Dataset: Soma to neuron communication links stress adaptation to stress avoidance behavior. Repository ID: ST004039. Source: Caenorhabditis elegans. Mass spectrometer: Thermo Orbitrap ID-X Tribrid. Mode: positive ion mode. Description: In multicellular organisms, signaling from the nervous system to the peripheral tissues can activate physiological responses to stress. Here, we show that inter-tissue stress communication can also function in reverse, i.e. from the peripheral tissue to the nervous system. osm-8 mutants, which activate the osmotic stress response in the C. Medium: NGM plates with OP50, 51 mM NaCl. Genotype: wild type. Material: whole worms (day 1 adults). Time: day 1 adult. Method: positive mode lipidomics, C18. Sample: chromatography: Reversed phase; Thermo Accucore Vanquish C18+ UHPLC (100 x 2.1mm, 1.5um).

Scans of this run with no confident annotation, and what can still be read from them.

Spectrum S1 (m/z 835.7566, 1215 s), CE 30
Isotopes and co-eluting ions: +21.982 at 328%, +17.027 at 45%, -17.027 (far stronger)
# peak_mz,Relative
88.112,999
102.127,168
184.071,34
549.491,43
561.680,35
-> Ion formula C52H100NO6+; adduct and structure open. Likely class: Glycerolipids. What was isolated is the M+1 isotope of that ion. Estimated probability 0.96.

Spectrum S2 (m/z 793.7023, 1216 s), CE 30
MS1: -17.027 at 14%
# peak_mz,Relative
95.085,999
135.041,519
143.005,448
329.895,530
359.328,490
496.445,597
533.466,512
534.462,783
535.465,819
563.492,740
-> Tentative composition C48H93N2O6+. Another ion of the same compound would help confirm this.

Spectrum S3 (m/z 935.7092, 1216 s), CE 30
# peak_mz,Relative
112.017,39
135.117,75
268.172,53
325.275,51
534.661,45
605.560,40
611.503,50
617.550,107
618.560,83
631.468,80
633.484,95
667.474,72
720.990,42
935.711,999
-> Assigned ions: 633.484 C40H66NaO4+, 617.550 C40H73O4+. Tentative composition C60H96NaO6+. The spectrum may be mixed.

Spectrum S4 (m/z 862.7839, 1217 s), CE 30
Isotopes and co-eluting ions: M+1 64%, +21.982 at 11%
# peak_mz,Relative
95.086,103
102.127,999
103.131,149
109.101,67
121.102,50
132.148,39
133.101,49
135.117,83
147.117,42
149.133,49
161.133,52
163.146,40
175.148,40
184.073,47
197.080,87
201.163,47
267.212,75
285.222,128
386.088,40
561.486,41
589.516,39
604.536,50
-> Ion formula C54H104NO6+; adduct and structure open. This scan alone may not settle the call. Estimated probability 0.91.

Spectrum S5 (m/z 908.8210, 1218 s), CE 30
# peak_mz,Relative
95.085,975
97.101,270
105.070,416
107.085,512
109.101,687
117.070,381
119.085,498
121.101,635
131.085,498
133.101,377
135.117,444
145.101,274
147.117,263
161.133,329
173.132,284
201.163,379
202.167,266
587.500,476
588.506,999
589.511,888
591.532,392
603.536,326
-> Fragments with one fitting formula: 121.101 C9H13+, 119.085 C9H11+, 109.101 C8H13+, 107.085 C8H11+, 95.085 C7H11+. The spectrum may be mixed.

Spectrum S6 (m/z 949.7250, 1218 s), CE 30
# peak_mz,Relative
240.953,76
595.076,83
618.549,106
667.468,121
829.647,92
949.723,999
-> Ion formula C61H98NaO6+; adduct and structure open. Another ion of the same compound would help confirm this. The spectrum may be mixed.

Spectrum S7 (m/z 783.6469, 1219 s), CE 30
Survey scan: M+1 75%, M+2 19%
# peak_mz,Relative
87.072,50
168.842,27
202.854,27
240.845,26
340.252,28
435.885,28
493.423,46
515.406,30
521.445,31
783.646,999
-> Ion formula C48H88NaO6+; adduct and structure open. This scan alone may not settle the call.

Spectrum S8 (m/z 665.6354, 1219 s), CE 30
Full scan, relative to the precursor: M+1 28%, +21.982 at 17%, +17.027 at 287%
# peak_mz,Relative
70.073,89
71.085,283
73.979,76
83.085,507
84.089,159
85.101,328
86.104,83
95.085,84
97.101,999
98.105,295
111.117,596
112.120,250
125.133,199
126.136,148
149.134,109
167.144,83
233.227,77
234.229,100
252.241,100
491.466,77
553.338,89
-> Fragments with one fitting formula: 111.117 C8H15+, 97.101 C7H13+, 85.101 C6H13+, 83.085 C6H11+, 71.085 C5H11+. Formula candidates: C43H86O2P+ 0.28.

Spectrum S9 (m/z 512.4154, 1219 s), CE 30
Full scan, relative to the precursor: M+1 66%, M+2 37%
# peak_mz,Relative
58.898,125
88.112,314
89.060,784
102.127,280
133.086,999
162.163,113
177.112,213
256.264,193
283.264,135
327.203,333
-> Fragments with one fitting formula: 133.086 C6H13O3+, 102.127 C6H16N+, 89.060 C4H9O2+, 88.112 C5H14N+.

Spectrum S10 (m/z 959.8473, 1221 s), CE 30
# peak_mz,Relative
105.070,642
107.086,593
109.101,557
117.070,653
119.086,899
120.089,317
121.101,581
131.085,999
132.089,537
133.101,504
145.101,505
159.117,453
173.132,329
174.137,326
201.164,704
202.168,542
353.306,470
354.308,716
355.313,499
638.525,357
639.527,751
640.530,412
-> Fragments with one fitting formula: 131.085 C10H11+, 119.086 C9H11+, 117.070 C9H9+, 107.086 C8H11+, 105.070 C8H9+. The spectrum may be mixed.

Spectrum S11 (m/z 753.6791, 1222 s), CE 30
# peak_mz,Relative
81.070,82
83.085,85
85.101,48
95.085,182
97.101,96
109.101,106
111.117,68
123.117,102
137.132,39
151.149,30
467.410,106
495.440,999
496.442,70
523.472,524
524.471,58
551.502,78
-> Tentative composition C46H90NO6+.

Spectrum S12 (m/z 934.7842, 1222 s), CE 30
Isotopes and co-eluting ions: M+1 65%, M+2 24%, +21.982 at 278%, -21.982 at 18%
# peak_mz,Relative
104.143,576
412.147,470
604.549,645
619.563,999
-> Tentative composition C60H104NO6+. This scan alone may not settle the call.

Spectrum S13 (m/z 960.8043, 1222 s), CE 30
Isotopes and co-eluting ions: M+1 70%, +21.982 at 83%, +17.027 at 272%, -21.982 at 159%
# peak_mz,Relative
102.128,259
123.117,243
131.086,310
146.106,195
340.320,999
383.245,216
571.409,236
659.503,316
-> Tentative composition C62H106NO6+. This scan alone may not settle the call. Estimated probability 0.85.

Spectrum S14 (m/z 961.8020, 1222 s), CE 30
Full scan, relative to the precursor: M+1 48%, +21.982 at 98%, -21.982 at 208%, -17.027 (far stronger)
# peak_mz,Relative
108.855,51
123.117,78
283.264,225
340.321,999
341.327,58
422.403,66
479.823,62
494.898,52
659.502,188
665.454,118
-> Ion formula C62H106NO6+; adduct and structure open. What was isolated is the M+1 isotope of that ion. Estimated probability 0.95.

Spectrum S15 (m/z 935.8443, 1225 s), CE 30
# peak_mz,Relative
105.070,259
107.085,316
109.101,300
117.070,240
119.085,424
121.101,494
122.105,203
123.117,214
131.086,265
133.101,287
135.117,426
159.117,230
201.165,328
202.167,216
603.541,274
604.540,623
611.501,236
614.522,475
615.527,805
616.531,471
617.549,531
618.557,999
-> Fragments with one fitting formula: 135.117 C10H15+, 121.101 C9H13+, 119.085 C9H11+, 109.101 C8H13+, 107.085 C8H11+. The spectrum may be mixed.
